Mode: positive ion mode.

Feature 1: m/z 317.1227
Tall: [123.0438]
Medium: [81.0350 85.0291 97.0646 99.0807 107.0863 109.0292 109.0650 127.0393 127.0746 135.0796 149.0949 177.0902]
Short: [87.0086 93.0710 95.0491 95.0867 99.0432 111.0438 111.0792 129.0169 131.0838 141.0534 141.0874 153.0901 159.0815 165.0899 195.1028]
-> Ion C14H21O8+, likely [M+H]+ of C14H20O8; structure open. Estimated probability 0.80. tR 3.5 min.
Peak formulas, by exact mass: 85.0291 = C4H5O2+; 95.0491 = C6H7O+; 97.0646 = C6H9O+; 99.0432 = C5H7O2+; 99.0807 = C6H11O+; 107.0863 = C8H11+; 109.0650 = C7H9O+; 111.0438 = C6H7O2+; 123.0438 = C7H7O2+; 127.0393 = C6H7O3+; 127.0746 = C7H11O2+; 135.0796 = C9H11O+; 149.0949 = C10H13O+; 153.0901 = C9H13O2+; 165.0899 = C10H13O2+; 177.0902 = C11H13O2+

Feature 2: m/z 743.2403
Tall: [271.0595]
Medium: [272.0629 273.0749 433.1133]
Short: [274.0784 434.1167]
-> Ion C33H43O19+, likely [M+H]+ of C33H42O19; structure open. Likely class: Flavonoids. Estimated probability 0.88. tR 3.5 min.
Peak formulas, by exact mass: 271.0595 = C15H11O5+; 273.0749 = C15H13O5+; 433.1133 = C21H21O10+
Structure candidates for C33H42O19 [M+H]+, most likely first: CC1OC(OCC2OC(Oc3cc(O)c4c(c3)OC(c3ccc(OC5OC(CO)C(O)C(O)C5O)cc3)CC4=O)C(O)C(O)C2O)C(O)C(O)C1O: 0.08; CC1OC(OC2C(Oc3cc(O)c4c(c3)OC(c3ccc(O)cc3)CC4=O)OC(COC3OC(CO)C(O)C(O)C3O)C(O)C2O)C(O)C(O)C1O (in silico): 0.08; CC1OC(OC2C(Oc3cc(O)c4c(c3)OC(c3ccc(O)cc3)CC4=O)OC(CO)C(O)C2O)C(O)C(O)C1OC1OC(CO)C(O)C(O)C1O: 0.06; CC1OC(OC2C(Oc3cc(O)c4c(c3)OC(c3ccc(OC5OC(CO)C(O)C(O)C5O)cc3)CC4=O)OC(CO)C(O)C2O)C(O)C(O)C1O: 0.04; something else: 0.74

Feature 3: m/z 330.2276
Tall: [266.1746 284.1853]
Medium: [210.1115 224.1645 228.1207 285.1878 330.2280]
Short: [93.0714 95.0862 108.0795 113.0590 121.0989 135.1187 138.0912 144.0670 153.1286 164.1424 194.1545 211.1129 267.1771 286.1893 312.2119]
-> Neutral losses: C2H6O to 284.1853. Ranked ion formulas (unconfirmed): C17H32NO5+ (41% of fragment height). The first would be C17H31NO5 as [M+H]+. Under C17H32NO5+: assigned ions: 284.1853 C15H26NO4+, 266.1746 C15H24NO3+, 224.1645 C13H22NO2+, 194.1545 C12H20NO+, 164.1424 C11H18N+, 138.0912 C8H12NO+, 113.0590 C6H9O2+, 95.0862 C7H11+. tR 3.6 min.

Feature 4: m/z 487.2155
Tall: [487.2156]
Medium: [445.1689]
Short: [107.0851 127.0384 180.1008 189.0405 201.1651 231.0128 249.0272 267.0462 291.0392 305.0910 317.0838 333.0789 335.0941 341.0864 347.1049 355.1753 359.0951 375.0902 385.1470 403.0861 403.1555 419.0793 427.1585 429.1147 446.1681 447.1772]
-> Tentative composition C21H36NaO11+. A better scan would help confirm this. Estimated probability 0.53. tR 3.6 min.
Peak formulas, by exact mass: 107.0851 = C8H11+; 127.0384 = C6H7O3+; 231.0128 = C8H7O8+; 267.0462 = C10H12NaO7+; 317.0838 = C11H18NaO9+; 333.0789 = C11H18NaO10+; 335.0941 = C11H20NaO10+; 355.1753 = C18H27O7+; 359.0951 = C13H20NaO10+; 375.0902 = C13H20NaO11+; 403.1555 = C16H28NaO10+ loss of C5H8O; 445.1689 = C18H30NaO11+ loss of C3H6; 487.2156 = C21H36NaO11+ (precursor)

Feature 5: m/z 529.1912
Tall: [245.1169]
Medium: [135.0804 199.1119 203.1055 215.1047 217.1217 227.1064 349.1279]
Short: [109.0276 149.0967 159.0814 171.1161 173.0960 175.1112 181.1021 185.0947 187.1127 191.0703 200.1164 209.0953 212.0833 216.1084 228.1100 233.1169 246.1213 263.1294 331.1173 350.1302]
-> Neutral losses: C6H12O6 to 349.1279. Small ions: 171.1161 C13H15+, 135.0804 C9H11O+. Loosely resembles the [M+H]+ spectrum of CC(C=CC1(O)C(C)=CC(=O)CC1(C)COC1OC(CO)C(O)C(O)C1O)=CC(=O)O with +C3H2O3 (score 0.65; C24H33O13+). tR 3.6 min.

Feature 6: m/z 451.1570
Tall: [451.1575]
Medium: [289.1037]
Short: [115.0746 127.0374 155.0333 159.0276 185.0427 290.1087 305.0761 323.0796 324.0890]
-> Ion C20H28NaO10+, likely [M+Na]+ of C20H28O10; structure open. Estimated probability 0.87. tR 3.6 min.
Peak formulas, by exact mass: 115.0746 = C6H11O2+; 155.0333 = C7H7O4+; 159.0276 = C6H7O5+; 289.1037 = C14H18NaO5+; 451.1575 = C20H28NaO10+ (precursor)

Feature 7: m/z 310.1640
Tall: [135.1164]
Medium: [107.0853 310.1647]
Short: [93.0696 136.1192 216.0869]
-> Tentative composition C16H24NO5+. Estimated probability 0.53. tR 3.7 min.
Peak formulas, by exact mass: 93.0696 = C7H9+; 107.0853 = C8H11+; 135.1164 = C10H15+; 216.0869 = C9H14NO5+ loss of C7H10; 310.1647 = C16H24NO5+ (precursor)

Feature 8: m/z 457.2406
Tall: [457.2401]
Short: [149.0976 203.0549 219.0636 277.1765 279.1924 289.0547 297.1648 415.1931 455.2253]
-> Ion formula C21H38NaO9+; adduct and structure open. A better scan would help confirm this. tR 3.7 min.

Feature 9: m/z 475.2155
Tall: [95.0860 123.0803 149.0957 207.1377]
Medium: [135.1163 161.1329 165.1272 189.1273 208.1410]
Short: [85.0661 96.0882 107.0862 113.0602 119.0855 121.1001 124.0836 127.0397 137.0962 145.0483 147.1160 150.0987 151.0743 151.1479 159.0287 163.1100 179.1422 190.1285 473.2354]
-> Tentative composition C22H35O11+. A better scan would help confirm this. Estimated probability 0.87. tR 3.7 min.
Peak formulas, by exact mass: 95.0860 = C7H11+; 107.0862 = C8H11+; 113.0602 = C6H9O2+; 119.0855 = C9H11+; 121.1001 = C9H13+; 123.0803 = C8H11O+; 127.0397 = C6H7O3+; 135.1163 = C10H15+; 137.0962 = C9H13O+; 145.0483 = C6H9O4+; 147.1160 = C11H15+; 149.0957 = C10H13O+; 151.0743 = C9H11O2+; 151.1479 = C11H19+; 159.0287 = C6H7O5+; 161.1329 = C12H17+; 165.1272 = C11H17O+; 179.1422 = C12H19O+; 189.1273 = C13H17O+; 207.1377 = C13H19O2+

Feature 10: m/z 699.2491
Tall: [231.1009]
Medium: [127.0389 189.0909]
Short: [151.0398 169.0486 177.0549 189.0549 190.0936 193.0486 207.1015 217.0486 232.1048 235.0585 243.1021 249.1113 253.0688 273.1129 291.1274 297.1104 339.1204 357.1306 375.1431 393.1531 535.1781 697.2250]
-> Tentative composition C32H43O17+. Estimated probability 0.54. tR 3.7 min.
Peak formulas, by exact mass: 127.0389 = C6H7O3+; 169.0486 = C8H9O4+; 189.0549 = C11H9O3+; 189.0909 = C12H13O2+; 193.0486 = C10H9O4+; 207.1015 = C12H15O3+; 217.0486 = C12H9O4+; 231.1009 = C14H15O3+; 249.1113 = C14H17O4+; 375.1431 = C20H23O7+; 393.1531 = C20H25O8+; 535.1781 = C26H31O12+

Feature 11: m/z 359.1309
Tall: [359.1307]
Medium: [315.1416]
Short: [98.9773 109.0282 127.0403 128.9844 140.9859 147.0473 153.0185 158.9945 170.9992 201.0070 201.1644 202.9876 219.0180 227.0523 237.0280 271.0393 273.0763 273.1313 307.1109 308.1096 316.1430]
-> Neutral losses: CO2 to 315.1416, C3H2O3 to 273.1313. Small ions: 109.0282 C6H5O2+. tR 3.8 min.

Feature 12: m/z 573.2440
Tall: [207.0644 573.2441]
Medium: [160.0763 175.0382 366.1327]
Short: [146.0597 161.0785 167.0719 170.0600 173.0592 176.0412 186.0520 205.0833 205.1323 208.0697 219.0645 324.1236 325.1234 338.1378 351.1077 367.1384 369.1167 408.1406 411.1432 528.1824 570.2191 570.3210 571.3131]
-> Ion C29H37N2O10+, likely [M+H]+ of C29H36N2O10; structure open. Estimated probability 0.74. tR 3.8 min.
Peak formulas, by exact mass: 146.0597 = C9H8NO+; 160.0763 = C10H10NO+; 167.0719 = C12H9N+•; 170.0600 = C11H8NO+; 173.0592 = C11H9O2+; 175.0382 = C10H7O3+; 205.1323 = C12H17N2O+; 207.0644 = C11H11O4+; 219.0645 = C12H11O4+; 324.1236 = C19H18NO4+; 338.1378 = C20H20NO4+; 351.1077 = C17H19O8+; 366.1327 = C21H20NO5+; 369.1167 = C17H21O9+; 411.1432 = C23H23O7+; 573.2441 = C29H37N2O10+ (precursor)

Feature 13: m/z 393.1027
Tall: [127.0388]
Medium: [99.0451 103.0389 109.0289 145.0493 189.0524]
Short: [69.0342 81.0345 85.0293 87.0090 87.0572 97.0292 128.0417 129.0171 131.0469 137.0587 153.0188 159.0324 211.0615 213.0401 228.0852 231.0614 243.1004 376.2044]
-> Small ions: 145.0493 C6H9O4+, 127.0388 C6H7O3+, 109.0289 C6H5O2+, 103.0389 C4H7O3+. tR 3.8 min.

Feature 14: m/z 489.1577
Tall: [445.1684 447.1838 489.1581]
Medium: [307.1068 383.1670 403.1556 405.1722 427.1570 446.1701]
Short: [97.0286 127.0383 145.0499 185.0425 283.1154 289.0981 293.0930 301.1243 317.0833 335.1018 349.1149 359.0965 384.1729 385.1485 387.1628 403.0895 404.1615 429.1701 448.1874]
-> Ion C19H30NaO13+, likely [M+Na]+ of C19H30O13; structure open. Another ion of the same compound would help confirm this. Estimated probability 0.81. tR 3.8 min.
Peak formulas, by exact mass: 97.0286 = C5H5O2+; 127.0383 = C6H7O3+; 145.0499 = C6H9O4+; 185.0425 = C6H10NaO5+; 283.1154 = C12H20NaO6+; 301.1243 = C12H22NaO7+; 317.0833 = C11H18NaO9+; 359.0965 = C15H19O10+; 383.1670 = C17H28NaO8+; 385.1485 = C18H25O9+; 403.1556 = C16H28NaO10+ loss of C3H2O3; 405.1722 = C16H30NaO10+ loss of C3O3; 427.1570 = C18H28NaO10+ loss of CH2O3; 445.1684 = C18H30NaO11+ loss of CO2; 489.1581 = C19H30NaO13+ (precursor)

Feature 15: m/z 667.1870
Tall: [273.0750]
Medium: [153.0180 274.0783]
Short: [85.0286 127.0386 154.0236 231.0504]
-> [M+H]+ of C30H34O17; probably 6''-O-Malonylnaringin, CC1OC(OC2C(Oc3cc(O)c4c(c3)OC(c3ccc(O)cc3)CC4=O)OC(COC(=O)CC(=O)O)C(O)C2O)C(O)C(O)C1O or a near isomer. Estimated probability 0.72. tR 3.8 min.
Peak formulas, by exact mass: 127.0386 = C6H7O3+; 153.0180 = C7H5O4+; 273.0750 = C15H13O5+
Structure candidates for C30H34O17 [M+H]+, most likely first: 6''-O-Malonylnaringin, CC1OC(OC2C(Oc3cc(O)c4c(c3)OC(c3ccc(O)cc3)CC4=O)OC(COC(=O)CC(=O)O)C(O)C2O)C(O)C(O)C1O: 0.72; something else: 0.28

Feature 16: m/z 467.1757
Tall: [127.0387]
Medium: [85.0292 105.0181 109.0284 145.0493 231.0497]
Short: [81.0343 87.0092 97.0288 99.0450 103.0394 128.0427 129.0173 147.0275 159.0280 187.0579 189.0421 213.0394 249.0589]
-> Tentative composition C19H31O13+. Estimated probability 0.88. tR 3.8 min.
Peak formulas, by exact mass: 81.0343 = C5H5O+; 85.0292 = C4H5O2+; 97.0288 = C5H5O2+; 103.0394 = C4H7O3+; 105.0181 = C3H5O4+; 109.0284 = C6H5O2+; 127.0387 = C6H7O3+; 129.0173 = C5H5O4+; 145.0493 = C6H9O4+; 159.0280 = C6H7O5+; 213.0394 = C9H9O6+; 231.0497 = C9H11O7+

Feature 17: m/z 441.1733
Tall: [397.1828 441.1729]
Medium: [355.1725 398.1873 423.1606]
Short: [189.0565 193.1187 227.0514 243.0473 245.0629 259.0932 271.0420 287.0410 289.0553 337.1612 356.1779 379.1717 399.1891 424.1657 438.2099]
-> Ion C19H30NaO10+, likely [M+Na]+ of C19H30O10; structure open. Estimated probability 0.89. tR 3.9 min.
Peak formulas, by exact mass: 193.1187 = C10H18NaO2+; 227.0514 = C8H12NaO6+; 243.0473 = C8H12NaO7+; 245.0629 = C8H14NaO7+; 259.0932 = C13H16NaO4+; 289.0553 = C11H13O9+; 337.1612 = C16H26NaO6+; 355.1725 = C16H28NaO7+ loss of C3H2O3; 379.1717 = C18H28NaO7+ loss of CH2O3; 397.1828 = C18H30NaO8+ loss of CO2; 423.1606 = C19H28NaO9+ loss of H2O; 441.1729 = C19H30NaO10+ (precursor)

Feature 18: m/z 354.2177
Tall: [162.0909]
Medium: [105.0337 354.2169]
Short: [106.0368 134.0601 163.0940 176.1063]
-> [M+H]+ of C21H27N3O2, probably N-[4-(3-benzamidopropylamino)butyl]benzamide, O=C(NCCCCNCCCNC(=O)c1ccccc1)c1ccccc1. Likely class: Benzene and substituted derivatives. Estimated probability 0.72. tR 4.0 min.
Peak formulas, by exact mass: 105.0337 = C7H5O+ benzoyl; 134.0601 = C8H8NO+ (piece *CNC(=O)c1ccccc1); 162.0909 = C10H12NO+ (piece *CCCNC(=O)c1ccccc1); 176.1063 = C11H14NO+ (piece *CCCCNC(=O)c1ccccc1); 354.2169 = C21H28N3O2+ (precursor)
Structure candidates for C21H27N3O2 [M+H]+, most likely first: N-[4-(3-benzamidopropylamino)butyl]benzamide, O=C(NCCCCNCCCNC(=O)c1ccccc1)c1ccccc1: 0.72; something else: 0.28

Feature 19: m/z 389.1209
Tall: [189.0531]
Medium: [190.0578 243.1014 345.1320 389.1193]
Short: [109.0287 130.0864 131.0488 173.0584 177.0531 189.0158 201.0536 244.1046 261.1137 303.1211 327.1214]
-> Ion formula C18H22NaO8+; adduct and structure open. Another ion of the same compound would help confirm this. tR 4.1 min.

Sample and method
Source given for the study: food metagenome
MS platform: maXis
This injection: extract: ethanol-water (19:1); food category: food_source_plant; material: Pomelo_peel; method: C18 reverse phase UHPLC, ESI positive, Bruker maXis impact HD; setting: solid material, frozen
Dataset: GFOP - Food - Beverage - Data set 1
Accession: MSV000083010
